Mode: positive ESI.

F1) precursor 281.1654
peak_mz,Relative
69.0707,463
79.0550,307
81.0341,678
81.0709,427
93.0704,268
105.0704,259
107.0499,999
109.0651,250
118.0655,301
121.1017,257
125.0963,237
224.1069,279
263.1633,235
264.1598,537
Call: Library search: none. No confident formula. Fragments with one fitting formula: 121.1017 C9H13+, 118.0655 C8H8N+, 109.0651 C7H9O+, 107.0499 C7H7O+, 105.0704 C8H9+, 93.0704 C7H9+, 81.0341 C5H5O+, 79.0550 C6H7+, 69.0707 C5H9+. Retention time: 643 s.

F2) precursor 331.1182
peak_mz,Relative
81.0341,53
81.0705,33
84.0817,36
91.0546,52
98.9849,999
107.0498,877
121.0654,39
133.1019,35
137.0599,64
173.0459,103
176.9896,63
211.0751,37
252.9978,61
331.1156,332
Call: Best ion formula, uncertain: C18H19O6+. Retention time: 643 s.

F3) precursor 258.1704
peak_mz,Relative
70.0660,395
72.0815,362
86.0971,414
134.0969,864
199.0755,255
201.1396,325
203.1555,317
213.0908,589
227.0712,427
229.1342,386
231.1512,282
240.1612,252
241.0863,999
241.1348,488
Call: Best ion formula, uncertain: C13H24NO4+. This spectrum alone may not be enough to confirm it. Retention time: 643 s.

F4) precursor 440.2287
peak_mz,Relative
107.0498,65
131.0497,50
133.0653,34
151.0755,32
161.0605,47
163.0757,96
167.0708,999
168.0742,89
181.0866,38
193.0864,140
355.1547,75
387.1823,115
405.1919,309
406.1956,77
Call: Tentatively 5,5'-Dimethoxysecoisolariciresinol, COc1cc(CC(CO)C(CO)Cc2cc(OC)c(O)c(OC)c2)cc(OC)c1O (C22H30O8, [M+NH4]+). Likely class: Dibenzylbutane lignans. Retention time: 644 s.
Peak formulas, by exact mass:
405.1919 = C22H29O7+
387.1823 = C22H27O6+
193.0864 = C11H13O3+
167.0708 = C9H11O3+
163.0757 = C10H11O2+
161.0605 = C10H9O2+
131.0497 = C9H7O+
107.0498 = C7H7O+
Structure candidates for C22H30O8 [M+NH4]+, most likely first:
5,5'-Dimethoxysecoisolariciresinol, COc1cc(CC(CO)C(CO)Cc2cc(OC)c(O)c(OC)c2)cc(OC)c1O: 0.52
something else: 0.48

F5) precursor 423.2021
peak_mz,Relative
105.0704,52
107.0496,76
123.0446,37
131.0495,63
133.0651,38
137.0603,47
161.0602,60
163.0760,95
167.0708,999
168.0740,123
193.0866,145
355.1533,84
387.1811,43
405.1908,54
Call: Tentatively 5,5'-Dimethoxysecoisolariciresinol, COc1cc(CC(CO)C(CO)Cc2cc(OC)c(O)c(OC)c2)cc(OC)c1O (C22H30O8, [M+H]+). Likely class: Dibenzylbutane lignans. Retention time: 644 s.
Peak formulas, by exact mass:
193.0866 = C11H13O3+
167.0708 = C9H11O3+
163.0760 = C10H11O2+
161.0602 = C10H9O2+
137.0603 = C8H9O2+
131.0495 = C9H7O+
107.0496 = C7H7O+
105.0704 = C8H9+
Structure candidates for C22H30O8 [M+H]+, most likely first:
5,5'-Dimethoxysecoisolariciresinol, COc1cc(CC(CO)C(CO)Cc2cc(OC)c(O)c(OC)c2)cc(OC)c1O: 0.55
COc1cc(CC(O)C(O)CC(O)CCc2cc(OC)c(O)c(OC)c2)ccc1O: 0.04
something else: 0.41

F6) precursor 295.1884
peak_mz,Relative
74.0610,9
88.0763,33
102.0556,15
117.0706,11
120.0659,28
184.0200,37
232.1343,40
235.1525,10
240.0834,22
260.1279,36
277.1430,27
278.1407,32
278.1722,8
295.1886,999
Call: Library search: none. No confident formula. Fragments with one fitting formula: 120.0659 C4H10NO3+, 102.0556 C4H8NO2+, 88.0763 C4H10NO+. Retention time: 645 s.

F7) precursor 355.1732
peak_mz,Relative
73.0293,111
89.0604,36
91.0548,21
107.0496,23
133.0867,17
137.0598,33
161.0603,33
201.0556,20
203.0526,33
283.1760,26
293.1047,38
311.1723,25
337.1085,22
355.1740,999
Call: C16H28NaO7+; most likely C16H28O7 as [M+Na]+. No structure assigned. This scan alone may not settle the call. Retention time: 645 s.
Peak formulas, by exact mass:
355.1740 = precursor
283.1760 = C12H27O7+
161.0603 = C10H9O2+
137.0598 = C8H9O2+
133.0867 = C6H13O3+
107.0496 = C7H7O+
91.0548 = C7H7+
89.0604 = C4H9O2+
73.0293 = C3H5O2+

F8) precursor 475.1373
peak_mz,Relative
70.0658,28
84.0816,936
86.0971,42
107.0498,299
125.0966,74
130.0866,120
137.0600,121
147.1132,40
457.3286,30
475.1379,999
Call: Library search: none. No confident formula. Fragments with one fitting formula: 130.0866 C6H12NO2+, 125.0966 C8H13O+, 107.0498 C7H7O+, 84.0816 C5H10N+. Possible markers: 84.0816 (lysine or pipecolate immonium). Retention time: 646 s.

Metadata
Source: Cyrtopodium glutiniferum
Acquired on: Q Exactive Plus
Study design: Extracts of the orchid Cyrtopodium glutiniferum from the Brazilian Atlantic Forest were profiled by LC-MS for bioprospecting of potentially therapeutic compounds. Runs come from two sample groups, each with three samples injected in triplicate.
Preparation in this study: Orchid extracts analysed on a Q Exactive Plus mass spectrometer.
Dataset: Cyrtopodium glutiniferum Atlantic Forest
